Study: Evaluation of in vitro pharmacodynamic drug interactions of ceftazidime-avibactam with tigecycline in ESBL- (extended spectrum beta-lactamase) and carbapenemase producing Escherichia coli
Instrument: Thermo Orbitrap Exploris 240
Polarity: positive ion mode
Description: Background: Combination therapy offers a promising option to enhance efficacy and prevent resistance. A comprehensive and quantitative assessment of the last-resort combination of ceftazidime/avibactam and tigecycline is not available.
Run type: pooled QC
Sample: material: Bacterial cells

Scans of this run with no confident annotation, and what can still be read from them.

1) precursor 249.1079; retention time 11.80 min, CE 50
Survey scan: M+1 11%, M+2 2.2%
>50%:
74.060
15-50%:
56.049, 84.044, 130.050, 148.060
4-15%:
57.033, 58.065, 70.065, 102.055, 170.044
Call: [M+H]+ of C9H16N2O6; probably Thr-Glu, CC(O)C(N)C(=O)NC(CCC(=O)O)C(=O)O or a near isomer.
Ranked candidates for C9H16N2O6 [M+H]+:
  Thr-Glu, CC(O)C(N)C(=O)NC(CCC(=O)O)C(=O)O 0.72
  not listed 0.28
Peaks:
  56.049 = C3H6N+
  57.033 = C3H5O+
  58.065 = C3H8N+
  70.065 = C4H8N+
  74.060 = C3H8NO+
  84.044 = C4H6NO+
  102.055 = C4H8NO2+
  130.050 = C5H8NO3+
  148.060 = C5H10NO4+
  170.044 = C7H8NO4+

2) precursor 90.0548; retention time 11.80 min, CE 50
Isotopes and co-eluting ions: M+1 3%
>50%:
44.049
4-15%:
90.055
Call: Tentatively Alanine, CC(N)C(=O)O (C3H7NO2, [M+H]+). Class: Carboxylic acids and derivatives.
Ranked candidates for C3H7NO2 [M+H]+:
  Alanine, CC(N)C(=O)O 0.51
  Sarcosine, CNCC(=O)O 0.13
  not listed 0.36
Peaks:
  44.049 = C2H6N+
  90.055 = C3H8NO2+ (precursor)

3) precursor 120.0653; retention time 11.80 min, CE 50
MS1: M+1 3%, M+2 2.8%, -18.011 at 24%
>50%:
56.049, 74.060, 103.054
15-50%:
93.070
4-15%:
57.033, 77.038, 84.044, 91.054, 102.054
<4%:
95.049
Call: Likely formula C4H9NO3 ([M+H]+, ion C4H10NO3+).
Ranked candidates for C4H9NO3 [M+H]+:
  threonine, CC(O)C(N)C(=O)O 0.30
  O=C(O)CNCCO 0.07
  not listed 0.63
Peaks:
  56.049 = C3H6N+
  57.033 = C3H5O+
  74.060 = C3H8NO+
  84.044 = C4H6NO+
  102.054 = C4H8NO2+

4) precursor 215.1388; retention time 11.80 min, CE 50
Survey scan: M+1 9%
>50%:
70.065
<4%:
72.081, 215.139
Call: [M+H]+ of C10H18N2O3; probably H-Pro-Val-OH, CC(C)C(NC(=O)C1CCCN1)C(=O)O or a near isomer.
Ranked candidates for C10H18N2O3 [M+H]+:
  H-Pro-Val-OH, CC(C)C(NC(=O)C1CCCN1)C(=O)O 0.78
  not listed 0.22
Peaks:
  70.065 = C4H8N+
  215.139 = C10H19N2O3+ (precursor)

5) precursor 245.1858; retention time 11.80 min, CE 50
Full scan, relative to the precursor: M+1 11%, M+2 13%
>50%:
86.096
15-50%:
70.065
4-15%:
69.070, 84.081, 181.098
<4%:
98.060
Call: Tentatively H-Leu-Ile-OH, CCC(C)C(NC(=O)C(N)CC(C)C)C(=O)O or a related isomer (C12H24N2O3, [M+H]+). Class: Carboxylic acids and derivatives.
Peaks:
  69.070 = C5H9+
  70.065 = C4H8N+
  84.081 = C5H10N+
  86.096 = C5H12N+

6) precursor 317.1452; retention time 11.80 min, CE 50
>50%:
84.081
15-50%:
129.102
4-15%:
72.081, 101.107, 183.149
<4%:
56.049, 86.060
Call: Candidate ion formulas, none certain: C12H21N4O6+ (score 0.83, explains 90%). Top candidate: [M+H]+ of C12H20N4O6. Assuming C12H21N4O6+: peaks explained: 183.149 C10H19N2O+, 129.102 C6H13N2O+, 101.107 C5H13N2+, 84.081 C5H10N+, 72.081 C4H10N+. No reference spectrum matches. The spectrum may be mixed.

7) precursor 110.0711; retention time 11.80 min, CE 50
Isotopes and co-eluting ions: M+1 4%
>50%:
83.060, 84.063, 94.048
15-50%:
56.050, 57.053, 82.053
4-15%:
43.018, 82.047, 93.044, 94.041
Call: Ion formula C5H8N3+; adduct and structure open. Possibly formed in the source. Much of the strong signal is not assigned to this ion.

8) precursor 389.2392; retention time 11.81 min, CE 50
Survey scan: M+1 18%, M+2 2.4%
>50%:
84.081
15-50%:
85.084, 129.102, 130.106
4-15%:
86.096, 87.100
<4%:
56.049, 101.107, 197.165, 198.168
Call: Tentatively Lys-Ile-Glu, CCC(C)C(NC(=O)C(N)CCCCN)C(=O)NC(CCC(=O)O)C(=O)O or a related isomer (C17H32N4O6, [M+H]+). Class: Polypeptides.
Ranked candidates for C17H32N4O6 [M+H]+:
  Lys-Ile-Glu, CCC(C)C(NC(=O)C(N)CCCCN)C(=O)NC(CCC(=O)O)C(=O)O 0.17
  Lys-Leu-Glu, CC(C)CC(NC(=O)C(N)CCCCN)C(=O)NC(CCC(=O)O)C(=O)O 0.06
  not listed 0.77
Peaks:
  84.081 = C5H10N+
  86.096 = C5H12N+
  129.102 = C6H13N2O+

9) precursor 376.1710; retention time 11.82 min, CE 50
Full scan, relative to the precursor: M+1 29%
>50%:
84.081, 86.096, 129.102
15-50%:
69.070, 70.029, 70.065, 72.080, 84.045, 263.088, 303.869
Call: Tentatively Asp-Leu-Glu, CC(C)CC(NC(=O)C(N)CC(=O)O)C(=O)NC(CCC(=O)O)C(=O)O or a related isomer (C15H25N3O8, [M+H]+).
Peaks:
  69.070 = C5H9+
  70.029 = C3H4NO+
  70.065 = C4H8N+
  72.080 = C4H10N+
  84.045 = C4H6NO+
  84.081 = C5H10N+
  86.096 = C5H12N+
  129.102 = C6H13N2O+

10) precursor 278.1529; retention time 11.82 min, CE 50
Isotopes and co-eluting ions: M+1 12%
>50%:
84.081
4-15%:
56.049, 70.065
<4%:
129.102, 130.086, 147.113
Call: Tentatively Lys-Met, CSCCC(NC(=O)C(N)CCCCN)C(=O)O or a related isomer (C11H23N3O3S, [M+H]+). Class: Carboxylic acids and derivatives.
Ranked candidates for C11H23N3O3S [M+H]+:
  Lys-Met, CSCCC(NC(=O)C(N)CCCCN)C(=O)O 0.43
  methionyllysine, CSCCC(N)C(=O)NC(CCCCN)C(=O)O 0.05
  not listed 0.52
Peaks:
  56.049 = C3H6N+
  70.065 = C4H8N+
  84.081 = C5H10N+

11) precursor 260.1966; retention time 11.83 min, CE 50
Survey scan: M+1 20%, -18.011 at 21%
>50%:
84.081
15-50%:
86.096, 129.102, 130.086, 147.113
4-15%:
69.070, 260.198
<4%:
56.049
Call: Tentatively H-Lys-Leu-OH, CC(C)CC(NC(=O)C(N)CCCCN)C(=O)O or a related isomer (C12H25N3O3, [M+H]+).
Ranked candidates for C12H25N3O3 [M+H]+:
  H-Lys-Leu-OH, CC(C)CC(NC(=O)C(N)CCCCN)C(=O)O 0.56
  Lysyl-Isoleucine, CCC(C)C(NC(=O)C(N)CCCCN)C(=O)O 0.04
  not listed 0.40
Peaks:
  69.070 = C5H9+
  84.081 = C5H10N+
  86.096 = C5H12N+
  129.102 = C6H13N2O+
  130.086 = C6H12NO2+
  147.113 = C6H15N2O2+
  260.198 = C12H26N3O3+ (precursor)

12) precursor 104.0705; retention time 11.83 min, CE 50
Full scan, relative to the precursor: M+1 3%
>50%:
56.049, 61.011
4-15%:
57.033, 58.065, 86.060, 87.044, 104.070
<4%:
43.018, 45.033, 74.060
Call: Likely formula C4H9NO2 ([M+H]+, ion C4H10NO2+).
Ranked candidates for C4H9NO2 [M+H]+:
  (3-aminooxetan-3-yl)methanol, NC1(CO)COC1 0.11
  not listed 0.89
Peaks:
  56.049 = C3H6N+
  57.033 = C3H5O+
  58.065 = C3H8N+
  86.060 = C4H8NO+
  87.044 = C4H7O2+
  104.070 = C4H10NO2+ (precursor)

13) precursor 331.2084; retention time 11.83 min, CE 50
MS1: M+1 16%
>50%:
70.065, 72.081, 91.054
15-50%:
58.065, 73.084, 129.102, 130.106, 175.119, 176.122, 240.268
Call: Likely formula C13H26N6O4 ([M+H]+, ion C13H27N6O4+).
Peaks:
  58.065 = C3H8N+
  70.065 = C4H8N+
  72.081 = C4H10N+
  91.054 = C7H7+
  129.102 = C6H13N2O+
  175.119 = C6H15N4O2+

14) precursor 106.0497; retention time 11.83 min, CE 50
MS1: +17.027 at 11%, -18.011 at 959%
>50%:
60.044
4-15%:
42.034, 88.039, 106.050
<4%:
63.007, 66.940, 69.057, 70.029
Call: Likely SERINE, NC(CO)C(=O)O (C3H7NO3, [M+H]+).
Ranked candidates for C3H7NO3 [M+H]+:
  SERINE, NC(CO)C(=O)O 0.72
  not listed 0.28
Peaks:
  42.034 = C2H4N+
  60.044 = C2H6NO+
  88.039 = C3H6NO2+
  106.050 = C3H8NO3+ (precursor)

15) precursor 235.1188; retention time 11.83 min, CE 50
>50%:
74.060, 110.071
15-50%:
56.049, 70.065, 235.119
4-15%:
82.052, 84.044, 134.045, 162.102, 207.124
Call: Tentatively Cyclo(his-pro), O=C1C(Cc2cnc[nH]2)N=C(O)C2CCCN12 (C11H14N4O2, [M+H]+). The spectrum may be mixed.
Ranked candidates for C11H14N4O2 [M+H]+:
  Cyclo(his-pro), O=C1C(Cc2cnc[nH]2)N=C(O)C2CCCN12 0.68
  CC1CC2NC(=O)C(Cc3cnc[nH]3)N2C1=O (in silico) 0.04
  not listed 0.28
Peaks:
  56.049 = C3H6N+
  70.065 = C4H8N+
  74.060 = C3H8NO+
  84.044 = C4H6NO+
  110.071 = C5H8N3+
  162.102 = C9H12N3+
  207.124 = C10H15N4O+
  235.119 = C11H15N4O2+ (precursor)
